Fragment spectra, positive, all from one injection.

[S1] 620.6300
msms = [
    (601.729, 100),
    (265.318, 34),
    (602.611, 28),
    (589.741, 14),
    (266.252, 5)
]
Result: Likely inorganic or metal-containing ion. This scan alone may not settle the call. It comes off at 1496 s.

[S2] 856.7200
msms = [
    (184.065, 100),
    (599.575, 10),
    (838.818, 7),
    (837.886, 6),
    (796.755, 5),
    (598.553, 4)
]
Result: Ion formula probably C50H99NO7P+. This scan alone may not settle the call. It comes off at 1498 s.
Peak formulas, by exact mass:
  599.575 = C41H75O2+

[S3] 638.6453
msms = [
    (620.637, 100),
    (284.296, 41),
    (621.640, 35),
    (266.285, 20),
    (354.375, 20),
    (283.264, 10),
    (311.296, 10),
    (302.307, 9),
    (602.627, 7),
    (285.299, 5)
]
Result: Likely the lipid Cer 41:0;O2 (C41H83NO3, [M+H]+). It comes off at 1510 s.
Peak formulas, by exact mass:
  620.637 = C41H82NO2+
  602.627 = C41H80NO+
  354.375 = C23H48NO+
  311.296 = C20H39O2+
  302.307 = C18H40NO2+
  284.296 = C18H38NO+
  283.264 = C18H35O2+
  266.285 = C18H36N+

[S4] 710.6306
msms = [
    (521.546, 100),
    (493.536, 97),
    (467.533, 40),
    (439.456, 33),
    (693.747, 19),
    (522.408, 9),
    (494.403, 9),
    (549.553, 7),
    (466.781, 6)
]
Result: The ion is C43H84NO6+. This scan alone may not settle the call. It comes off at 1514 s.

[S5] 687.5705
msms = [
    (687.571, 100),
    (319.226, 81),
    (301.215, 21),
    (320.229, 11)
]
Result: Likely the lipid CE 18:2;O (C45H76O3, [M+Na]+). It comes off at 1525 s.
Peak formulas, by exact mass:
  687.571 = precursor
  319.226 = C18H32NaO3+
  301.215 = C18H30NaO2+

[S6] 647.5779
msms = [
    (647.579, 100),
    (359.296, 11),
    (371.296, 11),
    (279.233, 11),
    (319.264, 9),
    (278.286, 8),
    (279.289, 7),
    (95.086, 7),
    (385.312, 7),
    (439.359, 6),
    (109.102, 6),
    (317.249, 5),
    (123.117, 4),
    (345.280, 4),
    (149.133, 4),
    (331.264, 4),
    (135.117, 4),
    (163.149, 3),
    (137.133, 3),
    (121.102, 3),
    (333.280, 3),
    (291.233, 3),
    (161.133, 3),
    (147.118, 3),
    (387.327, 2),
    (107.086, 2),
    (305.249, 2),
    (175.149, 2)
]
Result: Tentatively the lipid CE 18:3 (C45H74O2, [M+H]+). It comes off at 1526 s.
Peak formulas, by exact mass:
  647.579 = precursor
  439.359 = C30H47O2+
  387.327 = C26H43O2+
  385.312 = C26H41O2+
  371.296 = C25H39O2+
  359.296 = C24H39O2+
  345.280 = C23H37O2+
  333.280 = C22H37O2+
  331.264 = C22H35O2+
  319.264 = C21H35O2+
  317.249 = C21H33O2+
  305.249 = C20H33O2+
  291.233 = C19H31O2+
  279.233 = C18H31O2+
  175.149 = C13H19+
  163.149 = C12H19+
  161.133 = C12H17+
  149.133 = C11H17+
  147.118 = C11H15+
  137.133 = C10H17+
  135.117 = C10H15+
  123.117 = C9H15+
  121.102 = C9H13+
  109.102 = C8H13+
  107.086 = C8H11+
  95.086 = C7H11+

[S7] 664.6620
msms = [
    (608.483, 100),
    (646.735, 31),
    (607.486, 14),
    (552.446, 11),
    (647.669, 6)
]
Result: Ion formula probably C43H86NO3+. This scan alone may not settle the call. Much of the strong signal is not assigned to this ion. It comes off at 1532 s.

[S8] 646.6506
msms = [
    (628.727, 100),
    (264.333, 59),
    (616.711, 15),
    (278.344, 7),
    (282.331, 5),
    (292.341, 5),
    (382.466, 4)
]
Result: The ion is C43H84NO2+. This scan alone may not settle the call. Much of the strong signal is not assigned to this ion. It comes off at 1540 s.

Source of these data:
Species: Homo sapiens
Mass spectrometer: LTQ Velos ETD
Material: blood plasma
Clinical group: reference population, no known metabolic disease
Method: LC-MS/MS lipidomics positive mode
Data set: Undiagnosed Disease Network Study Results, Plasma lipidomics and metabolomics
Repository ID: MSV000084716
